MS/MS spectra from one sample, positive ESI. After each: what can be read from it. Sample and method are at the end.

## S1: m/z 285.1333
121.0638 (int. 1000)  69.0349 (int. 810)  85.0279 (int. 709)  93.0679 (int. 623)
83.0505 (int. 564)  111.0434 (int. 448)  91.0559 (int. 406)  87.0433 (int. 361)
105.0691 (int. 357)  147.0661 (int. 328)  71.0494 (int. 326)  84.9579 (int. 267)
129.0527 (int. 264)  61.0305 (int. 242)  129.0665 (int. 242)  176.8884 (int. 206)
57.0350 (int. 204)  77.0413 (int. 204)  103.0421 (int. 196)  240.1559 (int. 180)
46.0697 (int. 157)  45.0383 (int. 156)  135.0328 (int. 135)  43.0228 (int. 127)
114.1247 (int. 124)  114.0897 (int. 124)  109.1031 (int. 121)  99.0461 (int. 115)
Mass differences fit C6H12O6 to 105.0691. Small ions: 87.0433 C4H7O2+, 85.0279 C4H5O2+. tR 172 s.

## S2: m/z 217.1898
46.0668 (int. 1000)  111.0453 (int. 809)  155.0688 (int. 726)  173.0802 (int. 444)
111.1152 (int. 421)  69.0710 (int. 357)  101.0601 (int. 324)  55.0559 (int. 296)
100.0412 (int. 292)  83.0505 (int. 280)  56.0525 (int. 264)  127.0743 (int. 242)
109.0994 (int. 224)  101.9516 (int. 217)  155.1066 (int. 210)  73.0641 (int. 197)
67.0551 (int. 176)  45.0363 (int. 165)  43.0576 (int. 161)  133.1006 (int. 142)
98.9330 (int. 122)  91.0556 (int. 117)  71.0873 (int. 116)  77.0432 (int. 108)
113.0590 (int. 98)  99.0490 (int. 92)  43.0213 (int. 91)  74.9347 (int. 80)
No annotation. tR 158 s.

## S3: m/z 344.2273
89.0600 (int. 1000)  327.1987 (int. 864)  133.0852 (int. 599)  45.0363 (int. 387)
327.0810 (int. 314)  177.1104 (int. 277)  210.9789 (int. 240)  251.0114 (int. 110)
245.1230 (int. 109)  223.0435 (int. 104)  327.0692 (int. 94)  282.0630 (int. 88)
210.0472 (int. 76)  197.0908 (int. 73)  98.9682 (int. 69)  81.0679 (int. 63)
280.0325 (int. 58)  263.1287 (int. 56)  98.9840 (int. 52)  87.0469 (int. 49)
Likely heptaethylene glycol, OCCOCCOCCOCCOCCOCCOCCO (C14H30O8, [M+NH4]+). tR 138 s.

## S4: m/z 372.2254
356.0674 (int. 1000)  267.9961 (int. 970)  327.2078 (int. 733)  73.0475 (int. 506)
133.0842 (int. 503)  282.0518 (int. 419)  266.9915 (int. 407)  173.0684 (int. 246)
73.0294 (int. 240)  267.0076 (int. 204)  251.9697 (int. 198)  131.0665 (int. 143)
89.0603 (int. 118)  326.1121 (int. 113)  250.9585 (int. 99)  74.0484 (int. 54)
Ion formula probably C15H34NO9+. This scan alone may not settle the call. Much of the strong signal is not assigned to this ion. tR 140 s.

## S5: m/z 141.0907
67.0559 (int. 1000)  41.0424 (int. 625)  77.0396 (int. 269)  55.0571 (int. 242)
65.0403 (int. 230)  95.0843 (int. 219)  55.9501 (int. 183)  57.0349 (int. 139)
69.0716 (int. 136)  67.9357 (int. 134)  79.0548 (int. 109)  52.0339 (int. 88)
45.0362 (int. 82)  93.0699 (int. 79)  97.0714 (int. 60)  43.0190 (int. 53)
Ion formula C8H13O2+; adduct and structure open. This scan alone may not settle the call. Much of the strong signal is not assigned to this ion. tR 141 s.

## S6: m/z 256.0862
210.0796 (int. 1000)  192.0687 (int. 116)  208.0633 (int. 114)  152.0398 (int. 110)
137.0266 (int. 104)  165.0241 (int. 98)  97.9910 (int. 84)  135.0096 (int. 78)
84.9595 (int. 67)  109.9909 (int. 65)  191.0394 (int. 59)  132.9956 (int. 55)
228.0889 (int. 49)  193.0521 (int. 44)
Probably not a sample metabolite as such: calcium adduct ion, CaC10H18NO4+. tR 169 s.

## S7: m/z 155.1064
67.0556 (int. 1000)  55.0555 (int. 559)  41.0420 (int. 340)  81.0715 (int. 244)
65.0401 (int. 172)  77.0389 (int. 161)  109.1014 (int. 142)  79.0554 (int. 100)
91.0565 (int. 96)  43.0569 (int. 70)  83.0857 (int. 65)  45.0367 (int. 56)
Ion formula C9H15O2+; adduct and structure open. This scan alone may not settle the call. tR 169 s.

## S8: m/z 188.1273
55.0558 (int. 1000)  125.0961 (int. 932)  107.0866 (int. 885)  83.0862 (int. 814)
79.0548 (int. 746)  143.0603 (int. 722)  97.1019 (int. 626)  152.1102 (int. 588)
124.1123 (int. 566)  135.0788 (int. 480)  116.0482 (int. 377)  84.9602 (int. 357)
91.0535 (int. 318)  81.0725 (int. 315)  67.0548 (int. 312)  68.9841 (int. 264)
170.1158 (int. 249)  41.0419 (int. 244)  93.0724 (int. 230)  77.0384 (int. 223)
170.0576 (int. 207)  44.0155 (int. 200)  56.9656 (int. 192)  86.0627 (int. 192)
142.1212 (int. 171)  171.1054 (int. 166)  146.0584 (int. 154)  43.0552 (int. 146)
Ion formula C9H18NO3+; adduct and structure open. This scan alone may not settle the call. tR 153 s.

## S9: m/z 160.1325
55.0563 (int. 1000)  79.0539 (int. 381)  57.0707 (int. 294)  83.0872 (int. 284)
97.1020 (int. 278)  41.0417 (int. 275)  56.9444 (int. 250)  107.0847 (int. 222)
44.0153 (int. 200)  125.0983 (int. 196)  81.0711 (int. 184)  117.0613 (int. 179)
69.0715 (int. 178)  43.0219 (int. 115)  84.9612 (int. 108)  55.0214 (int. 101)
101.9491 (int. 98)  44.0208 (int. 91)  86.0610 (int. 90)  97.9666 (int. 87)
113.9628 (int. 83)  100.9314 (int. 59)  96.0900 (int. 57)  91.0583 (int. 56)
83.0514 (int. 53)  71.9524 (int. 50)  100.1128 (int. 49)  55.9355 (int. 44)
Ion formula C8H18NO2+; adduct and structure open. Much of the strong signal is not assigned to this ion. tR 143 s.

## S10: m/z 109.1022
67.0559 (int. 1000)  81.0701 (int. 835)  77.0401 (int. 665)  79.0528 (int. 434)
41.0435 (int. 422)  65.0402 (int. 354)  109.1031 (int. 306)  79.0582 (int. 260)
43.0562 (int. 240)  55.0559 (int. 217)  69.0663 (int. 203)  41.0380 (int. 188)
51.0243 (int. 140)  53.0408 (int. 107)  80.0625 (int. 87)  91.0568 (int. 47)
Mass differences fit C2H4 to 81.0701, C3H6 to 67.0559, C4H8 to 53.0408. Small ions: 81.0701 C6H9+, 41.0380 C3H5+. tR 165 s.

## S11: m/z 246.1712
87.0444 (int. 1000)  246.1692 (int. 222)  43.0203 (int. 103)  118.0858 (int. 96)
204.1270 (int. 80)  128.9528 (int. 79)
Small ions: 118.0858 C5H12NO2+, 87.0444 C4H7O2+. Formula candidates: C12H24NO4+ (39% of fragment height). tR 135 s.

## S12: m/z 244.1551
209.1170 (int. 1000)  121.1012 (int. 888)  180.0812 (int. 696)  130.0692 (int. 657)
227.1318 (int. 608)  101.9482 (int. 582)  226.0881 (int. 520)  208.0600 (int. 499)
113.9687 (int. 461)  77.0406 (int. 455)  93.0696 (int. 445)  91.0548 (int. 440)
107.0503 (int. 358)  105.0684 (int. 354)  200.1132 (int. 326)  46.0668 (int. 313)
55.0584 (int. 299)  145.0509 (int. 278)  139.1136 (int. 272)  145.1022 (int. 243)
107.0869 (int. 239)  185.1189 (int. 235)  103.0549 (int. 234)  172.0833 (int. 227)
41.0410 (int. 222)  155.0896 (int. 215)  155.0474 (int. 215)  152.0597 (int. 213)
Ion formula probably C12H22NO4+. Much of the strong signal is not assigned to this ion. tR 159 s.

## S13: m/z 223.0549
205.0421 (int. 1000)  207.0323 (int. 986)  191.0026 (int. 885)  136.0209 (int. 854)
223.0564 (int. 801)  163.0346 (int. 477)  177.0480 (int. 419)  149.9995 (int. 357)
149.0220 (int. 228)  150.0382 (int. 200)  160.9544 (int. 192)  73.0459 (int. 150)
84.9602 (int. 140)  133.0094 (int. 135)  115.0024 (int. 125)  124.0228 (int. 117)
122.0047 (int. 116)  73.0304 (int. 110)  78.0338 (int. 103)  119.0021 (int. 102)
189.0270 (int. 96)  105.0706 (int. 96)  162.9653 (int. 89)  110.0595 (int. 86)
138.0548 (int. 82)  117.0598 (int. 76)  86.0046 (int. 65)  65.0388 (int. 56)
Mass differences fit C2H4O2 to 163.0346. Small ions: 115.0024 C4H3O4+, 105.0706 C8H9+, 78.0338 C5H4N+, 65.0388 C5H5+. tR 134 s.

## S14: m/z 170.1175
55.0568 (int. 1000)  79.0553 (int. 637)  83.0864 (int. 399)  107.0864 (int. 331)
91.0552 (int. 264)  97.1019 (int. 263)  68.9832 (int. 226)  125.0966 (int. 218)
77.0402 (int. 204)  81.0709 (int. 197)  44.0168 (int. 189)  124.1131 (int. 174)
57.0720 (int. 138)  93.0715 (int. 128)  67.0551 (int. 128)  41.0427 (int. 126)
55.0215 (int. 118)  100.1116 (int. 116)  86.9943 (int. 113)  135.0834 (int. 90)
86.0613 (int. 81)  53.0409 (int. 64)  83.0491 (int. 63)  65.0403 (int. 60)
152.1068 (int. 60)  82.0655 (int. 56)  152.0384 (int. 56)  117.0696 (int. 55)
C9H16NO2+; most likely C9H15NO2 as [M+H]+. No structure assigned. This scan alone may not settle the call. tR 164 s.
Assigned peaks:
  67.0551: C5H7+
  79.0553: C6H7+
  81.0709: C6H9+
  82.0655: C5H8N+
  83.0491: C5H7O+
  83.0864: C6H11+
  86.0613: C4H8NO+
  91.0552: C7H7+
  97.1019: C7H13+
  100.1116: C6H14N+
  107.0864: C8H11+
  117.0696: C9H9+
  124.1131: C8H14N+
  125.0966: C8H13O+
  152.1068: C9H14NO+

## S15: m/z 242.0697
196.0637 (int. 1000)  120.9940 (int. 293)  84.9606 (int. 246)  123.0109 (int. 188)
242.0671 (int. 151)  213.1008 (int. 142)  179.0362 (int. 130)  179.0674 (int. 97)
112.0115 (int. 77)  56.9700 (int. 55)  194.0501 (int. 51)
Mass differences fit CH2O2 to 196.0637. Formula candidates: C7H16NO6S+ (35% of fragment height). tR 141 s.

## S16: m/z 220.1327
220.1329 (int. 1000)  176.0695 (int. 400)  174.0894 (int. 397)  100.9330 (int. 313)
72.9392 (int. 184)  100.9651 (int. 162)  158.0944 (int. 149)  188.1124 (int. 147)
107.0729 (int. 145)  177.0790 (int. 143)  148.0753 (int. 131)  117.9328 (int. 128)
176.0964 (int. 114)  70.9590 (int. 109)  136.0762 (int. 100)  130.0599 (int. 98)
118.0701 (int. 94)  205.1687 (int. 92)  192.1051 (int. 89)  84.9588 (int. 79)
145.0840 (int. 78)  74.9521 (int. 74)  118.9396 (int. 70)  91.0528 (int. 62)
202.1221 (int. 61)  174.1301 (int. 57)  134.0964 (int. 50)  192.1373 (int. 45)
Ion formula probably C13H18NO2+. This spectrum alone may not be enough to confirm it. tR 150 s.

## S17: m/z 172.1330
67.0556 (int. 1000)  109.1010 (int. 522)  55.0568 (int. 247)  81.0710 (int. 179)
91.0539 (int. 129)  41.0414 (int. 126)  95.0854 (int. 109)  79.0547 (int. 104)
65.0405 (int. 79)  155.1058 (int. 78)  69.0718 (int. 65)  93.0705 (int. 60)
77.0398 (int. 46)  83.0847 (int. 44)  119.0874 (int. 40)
Ion formula C9H18NO2+; adduct and structure open. tR 169 s.

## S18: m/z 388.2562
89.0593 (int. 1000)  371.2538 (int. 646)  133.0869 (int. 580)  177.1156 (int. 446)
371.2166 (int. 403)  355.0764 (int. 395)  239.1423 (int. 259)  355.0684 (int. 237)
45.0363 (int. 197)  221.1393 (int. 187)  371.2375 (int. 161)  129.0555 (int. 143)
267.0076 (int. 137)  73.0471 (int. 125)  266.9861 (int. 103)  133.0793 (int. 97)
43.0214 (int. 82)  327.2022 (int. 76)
Ion formula C16H38NO9+; adduct and structure open. This scan alone may not settle the call. tR 140 s.

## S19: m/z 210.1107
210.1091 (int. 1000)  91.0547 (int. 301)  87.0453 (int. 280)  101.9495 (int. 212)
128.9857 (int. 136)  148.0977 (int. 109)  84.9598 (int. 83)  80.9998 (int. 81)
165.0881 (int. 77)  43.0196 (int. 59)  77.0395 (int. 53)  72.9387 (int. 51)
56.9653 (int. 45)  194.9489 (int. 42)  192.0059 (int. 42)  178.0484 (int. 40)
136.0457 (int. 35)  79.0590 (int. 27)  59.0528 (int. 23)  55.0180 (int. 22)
Ion formula C9H17NNaO3+; adduct and structure open. This ion alone may not settle the call. tR 156 s.

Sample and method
Source given for the study: unidentified soil organisms
Instrument: TripleTOF 5600
Material: soil
Method: positive mode, TripleTOF 5600
Data set: Nitrogen deposition soil samples
Accession: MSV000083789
